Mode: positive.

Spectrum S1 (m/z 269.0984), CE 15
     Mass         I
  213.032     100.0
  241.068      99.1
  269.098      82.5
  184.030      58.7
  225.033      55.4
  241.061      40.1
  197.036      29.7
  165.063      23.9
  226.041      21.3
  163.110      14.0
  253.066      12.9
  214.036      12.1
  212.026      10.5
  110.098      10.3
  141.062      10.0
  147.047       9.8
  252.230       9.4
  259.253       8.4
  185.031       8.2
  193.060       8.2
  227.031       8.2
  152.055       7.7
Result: Best ion formula, uncertain: C17H17OS+. Some main peaks are unassigned, so the spectrum may be mixed. RT = 863 s

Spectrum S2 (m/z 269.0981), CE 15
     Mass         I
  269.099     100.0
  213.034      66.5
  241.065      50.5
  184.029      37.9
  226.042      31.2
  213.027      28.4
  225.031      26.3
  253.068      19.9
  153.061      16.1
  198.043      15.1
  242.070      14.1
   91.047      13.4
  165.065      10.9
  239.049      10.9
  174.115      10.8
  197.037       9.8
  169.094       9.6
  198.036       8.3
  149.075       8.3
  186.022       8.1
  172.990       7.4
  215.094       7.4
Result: [M+H]+ of C17H16OS; best candidate, uncertain: 2,4-Diethyl-thioxanthen-9-one, CCc1cc(CC)c2sc3ccccc3c(=O)c2c1. RT = 865 s

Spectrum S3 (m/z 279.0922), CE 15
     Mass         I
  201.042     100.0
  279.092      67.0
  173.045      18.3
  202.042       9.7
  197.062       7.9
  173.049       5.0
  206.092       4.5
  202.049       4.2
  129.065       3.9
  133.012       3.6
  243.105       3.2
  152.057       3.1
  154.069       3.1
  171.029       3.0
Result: [M+H]+ of C18H15OP; best candidate, uncertain: Triphenylphosphine oxide, O=P(c1ccccc1)(c1ccccc1)c1ccccc1. Some main peaks are unassigned, so the spectrum may be mixed. RT = 864 s

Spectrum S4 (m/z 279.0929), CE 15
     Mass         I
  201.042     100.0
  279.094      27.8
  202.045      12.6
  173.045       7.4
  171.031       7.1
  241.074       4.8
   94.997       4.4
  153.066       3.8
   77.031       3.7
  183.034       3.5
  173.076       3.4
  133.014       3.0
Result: Ion formula C18H16OP+; adduct and structure open. A better scan would help confirm this. Some main peaks are unassigned, so the spectrum may be mixed. RT = 860 s

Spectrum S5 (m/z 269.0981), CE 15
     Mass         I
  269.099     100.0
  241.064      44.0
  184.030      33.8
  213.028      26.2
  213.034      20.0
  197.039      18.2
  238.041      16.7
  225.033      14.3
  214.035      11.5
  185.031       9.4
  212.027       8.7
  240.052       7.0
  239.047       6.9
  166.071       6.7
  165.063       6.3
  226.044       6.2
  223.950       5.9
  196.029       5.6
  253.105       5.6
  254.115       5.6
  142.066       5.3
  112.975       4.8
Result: [M+H]+ of C17H16OS; best candidate, uncertain: 2,4-Diethyl-thioxanthen-9-one, CCc1cc(CC)c2sc3ccccc3c(=O)c2c1. RT = 866 s

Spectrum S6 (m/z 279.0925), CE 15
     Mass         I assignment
  201.044     100.0 C12H10OP+ (C6H6 lost)
  279.093      78.7 C18H16OP+ precursor
  171.031      16.4
  183.032       9.1
  173.050       7.3
  139.897       6.5
  228.790       6.3
   72.947       6.1
   59.051       6.0
  141.063       6.0
  177.134       5.9
  257.874       5.7
   62.940       4.8
  147.075       4.8
  197.233       4.8
   77.031       4.4
  134.974       4.4
  243.171       4.4
   86.865       4.3
   95.960       4.1
   61.889       4.0
  269.038       4.0
Result: [M+H]+ of C18H15OP; best candidate, uncertain: Triphenylphosphine oxide, O=P(c1ccccc1)(c1ccccc1)c1ccccc1. RT = 865 s.
Chance of each structure for C18H15OP [M+H]+: 0.62 Triphenylphosphine oxide, O=P(c1ccccc1)(c1ccccc1)c1ccccc1; 0.38 none of these

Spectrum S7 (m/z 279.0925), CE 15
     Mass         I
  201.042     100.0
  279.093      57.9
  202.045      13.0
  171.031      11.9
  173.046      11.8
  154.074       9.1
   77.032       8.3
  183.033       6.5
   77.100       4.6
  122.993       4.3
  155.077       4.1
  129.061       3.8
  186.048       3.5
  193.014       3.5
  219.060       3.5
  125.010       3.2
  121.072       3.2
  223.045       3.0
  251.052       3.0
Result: Ion formula C18H16OP+; adduct and structure open. A better scan would help confirm this. Some main peaks are unassigned, so the spectrum may be mixed. RT = 866 s

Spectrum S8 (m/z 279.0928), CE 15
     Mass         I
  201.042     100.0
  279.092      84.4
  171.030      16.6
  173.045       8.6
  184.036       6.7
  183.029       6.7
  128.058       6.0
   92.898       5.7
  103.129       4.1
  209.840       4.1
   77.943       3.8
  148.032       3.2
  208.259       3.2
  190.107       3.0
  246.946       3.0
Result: [M+H]+ of C18H15OP; best candidate, uncertain: Triphenylphosphine oxide, O=P(c1ccccc1)(c1ccccc1)c1ccccc1. Some main peaks are unassigned, so the spectrum may be mixed. RT = 861 s

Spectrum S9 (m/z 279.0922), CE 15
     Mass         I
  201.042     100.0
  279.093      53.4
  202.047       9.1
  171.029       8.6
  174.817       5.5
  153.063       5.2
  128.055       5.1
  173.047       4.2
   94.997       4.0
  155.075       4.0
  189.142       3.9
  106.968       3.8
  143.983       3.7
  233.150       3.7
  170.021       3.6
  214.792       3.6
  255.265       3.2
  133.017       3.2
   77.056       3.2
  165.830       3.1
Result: Best ion formula, uncertain: C18H16OP+. Some main peaks are unassigned, so the spectrum may be mixed. RT = 863 s

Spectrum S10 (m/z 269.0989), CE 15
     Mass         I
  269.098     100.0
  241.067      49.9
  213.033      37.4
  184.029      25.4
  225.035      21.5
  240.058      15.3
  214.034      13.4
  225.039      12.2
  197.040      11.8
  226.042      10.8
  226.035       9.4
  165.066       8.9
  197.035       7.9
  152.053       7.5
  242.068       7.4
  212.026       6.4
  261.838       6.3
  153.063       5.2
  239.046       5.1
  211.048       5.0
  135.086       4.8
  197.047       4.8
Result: Ion formula C17H17OS+; adduct and structure open. A better scan would help confirm this. RT = 857 s

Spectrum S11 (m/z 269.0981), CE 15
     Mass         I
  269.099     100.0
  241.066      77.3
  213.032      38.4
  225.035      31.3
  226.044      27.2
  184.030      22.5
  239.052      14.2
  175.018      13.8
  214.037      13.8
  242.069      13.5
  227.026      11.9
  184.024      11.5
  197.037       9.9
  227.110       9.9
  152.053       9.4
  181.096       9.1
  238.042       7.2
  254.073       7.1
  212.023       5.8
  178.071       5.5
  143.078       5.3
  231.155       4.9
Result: Best ion formula, uncertain: C17H17OS+. A better scan would help confirm this. RT = 861 s

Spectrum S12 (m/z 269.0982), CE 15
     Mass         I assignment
  269.099     100.0 C17H17OS+ precursor
  241.067      89.4 C15H13OS+ (C2H4 lost)
  213.033      62.0 C13H9OS+ (C4H8 lost)
  197.037      39.4
  184.027      30.5
  225.033      27.8
  152.056      22.0
  214.037      21.0
  239.055      15.1
  240.060      12.9
  253.067      12.1 C16H13OS+ (CH4 lost)
  226.039      10.9
  130.104       8.1
  156.082       7.2
  225.066       6.9
  153.058       6.6
  242.067       6.5
  147.064       6.5
  109.002       6.3
  212.027       6.3
  189.156       6.0
  165.064       5.8
Result: Likely 2,4-Diethyl-thioxanthen-9-one, CCc1cc(CC)c2sc3ccccc3c(=O)c2c1 or a close isomer (C17H16OS, [M+H]+). A better scan would help confirm this. RT = 864 s.
Chance of each structure for C17H16OS [M+H]+: 0.38 2,4-Diethyl-thioxanthen-9-one, CCc1cc(CC)c2sc3ccccc3c(=O)c2c1; 0.04 1,2-diethylthioxanthen-9-one, CCc1ccc2sc3ccccc3c(=O)c2c1CC; 0.58 none of these

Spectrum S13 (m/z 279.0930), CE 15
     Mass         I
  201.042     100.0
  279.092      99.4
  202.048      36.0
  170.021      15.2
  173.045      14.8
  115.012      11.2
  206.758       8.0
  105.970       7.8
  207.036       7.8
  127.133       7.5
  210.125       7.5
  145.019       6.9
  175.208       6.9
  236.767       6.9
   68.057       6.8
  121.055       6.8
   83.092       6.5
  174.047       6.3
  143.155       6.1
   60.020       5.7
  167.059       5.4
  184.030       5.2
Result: Best ion formula, uncertain: C18H16OP+. Some main peaks are unassigned, so the spectrum may be mixed. RT = 866 s

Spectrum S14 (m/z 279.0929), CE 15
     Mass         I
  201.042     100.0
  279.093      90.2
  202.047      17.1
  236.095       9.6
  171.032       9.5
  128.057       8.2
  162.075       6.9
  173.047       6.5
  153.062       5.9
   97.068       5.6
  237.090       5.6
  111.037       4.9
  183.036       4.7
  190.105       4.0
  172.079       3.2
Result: [M+H]+ of C18H15OP, probably Triphenylphosphine oxide, O=P(c1ccccc1)(c1ccccc1)c1ccccc1. Some main peaks are unassigned, so the spectrum may be mixed. RT = 860 s

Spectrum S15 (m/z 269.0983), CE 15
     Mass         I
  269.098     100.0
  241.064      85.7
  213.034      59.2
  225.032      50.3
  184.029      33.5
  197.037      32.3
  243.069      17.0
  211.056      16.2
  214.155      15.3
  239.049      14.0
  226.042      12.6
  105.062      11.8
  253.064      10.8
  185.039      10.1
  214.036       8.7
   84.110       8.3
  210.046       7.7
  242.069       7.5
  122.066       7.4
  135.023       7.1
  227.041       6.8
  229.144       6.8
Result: Best ion formula, uncertain: C17H17OS+. A better scan would help confirm this. RT = 867 s

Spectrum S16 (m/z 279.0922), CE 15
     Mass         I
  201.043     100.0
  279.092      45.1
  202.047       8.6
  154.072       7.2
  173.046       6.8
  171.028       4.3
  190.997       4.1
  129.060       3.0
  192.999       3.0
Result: Ion formula C18H16OP+; adduct and structure open. A better scan would help confirm this. Some main peaks are unassigned, so the spectrum may be mixed. RT = 864 s

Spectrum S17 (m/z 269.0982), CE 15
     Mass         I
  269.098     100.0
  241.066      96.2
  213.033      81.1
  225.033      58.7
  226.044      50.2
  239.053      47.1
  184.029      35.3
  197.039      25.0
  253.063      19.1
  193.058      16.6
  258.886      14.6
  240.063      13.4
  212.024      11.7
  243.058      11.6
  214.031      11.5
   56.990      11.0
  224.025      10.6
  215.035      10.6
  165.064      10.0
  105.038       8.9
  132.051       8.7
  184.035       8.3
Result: Best ion formula, uncertain: C17H17OS+. A better scan would help confirm this. Some main peaks are unassigned, so the spectrum may be mixed. RT = 865 s

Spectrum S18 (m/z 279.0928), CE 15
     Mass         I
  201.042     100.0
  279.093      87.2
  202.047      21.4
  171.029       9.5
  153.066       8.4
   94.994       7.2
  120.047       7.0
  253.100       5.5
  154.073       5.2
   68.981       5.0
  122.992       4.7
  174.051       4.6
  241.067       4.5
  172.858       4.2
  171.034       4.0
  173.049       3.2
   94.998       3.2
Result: Ion formula C18H16OP+; adduct and structure open. A better scan would help confirm this. Some main peaks are unassigned, so the spectrum may be mixed. RT = 862 s

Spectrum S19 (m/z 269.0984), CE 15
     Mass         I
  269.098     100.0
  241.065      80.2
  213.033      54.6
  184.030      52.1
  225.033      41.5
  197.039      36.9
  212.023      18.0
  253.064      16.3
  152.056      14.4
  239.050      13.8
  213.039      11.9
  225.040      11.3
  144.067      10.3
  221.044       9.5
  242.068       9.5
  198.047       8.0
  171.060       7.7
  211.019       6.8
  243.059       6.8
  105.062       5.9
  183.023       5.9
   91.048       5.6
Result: Best ion formula, uncertain: C17H17OS+. A better scan would help confirm this. Some main peaks are unassigned, so the spectrum may be mixed. RT = 860 s

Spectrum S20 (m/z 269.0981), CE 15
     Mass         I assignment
  241.067     100.0 C15H13OS+ (C2H4 lost)
  269.099      86.7 C17H17OS+ precursor
  213.032      65.7
  197.039      17.2 C13H9S+ (C4H8O lost)
  184.027      15.5
  153.067      15.1
  226.045      13.7
  242.076      13.3
  237.034      12.1
  165.065      11.8
  225.035      11.7 C14H9OS+ (C3H8 lost)
  253.068      11.4 C16H13OS+ (CH4 lost)
  214.039      11.3
  184.033      10.5
  196.029       8.7
  185.033       8.5
  133.059       7.8
  239.042       7.7
  184.040       6.7
  215.014       6.5
  225.024       6.0
  134.997       5.4
Result: [M+H]+ of C17H16OS; best candidate, uncertain: 2,4-Diethyl-thioxanthen-9-one, CCc1cc(CC)c2sc3ccccc3c(=O)c2c1. A better scan would help confirm this. RT = 862 s.
Chance of each structure for C17H16OS [M+H]+: 0.59 2,4-Diethyl-thioxanthen-9-one, CCc1cc(CC)c2sc3ccccc3c(=O)c2c1; 0.41 none of these

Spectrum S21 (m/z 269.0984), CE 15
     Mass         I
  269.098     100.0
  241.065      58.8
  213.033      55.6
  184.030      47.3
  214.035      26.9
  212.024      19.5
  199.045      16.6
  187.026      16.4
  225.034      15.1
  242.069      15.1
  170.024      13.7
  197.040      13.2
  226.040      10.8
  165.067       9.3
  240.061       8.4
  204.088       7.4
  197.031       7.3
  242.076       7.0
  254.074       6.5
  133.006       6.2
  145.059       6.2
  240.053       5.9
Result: [M+H]+ of C17H16OS, probably 2,4-Diethyl-thioxanthen-9-one, CCc1cc(CC)c2sc3ccccc3c(=O)c2c1. Some main peaks are unassigned, so the spectrum may be mixed. RT = 864 s

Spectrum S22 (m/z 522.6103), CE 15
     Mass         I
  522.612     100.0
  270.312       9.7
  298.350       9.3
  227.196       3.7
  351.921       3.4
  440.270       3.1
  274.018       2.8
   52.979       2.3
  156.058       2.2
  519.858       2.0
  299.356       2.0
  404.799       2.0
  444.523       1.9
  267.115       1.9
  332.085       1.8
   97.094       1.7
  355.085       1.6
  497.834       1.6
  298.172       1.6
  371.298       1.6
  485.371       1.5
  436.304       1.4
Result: No formula scored well. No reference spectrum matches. RT = 862 s

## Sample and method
Instrument: Waters SYNAPT G2-S
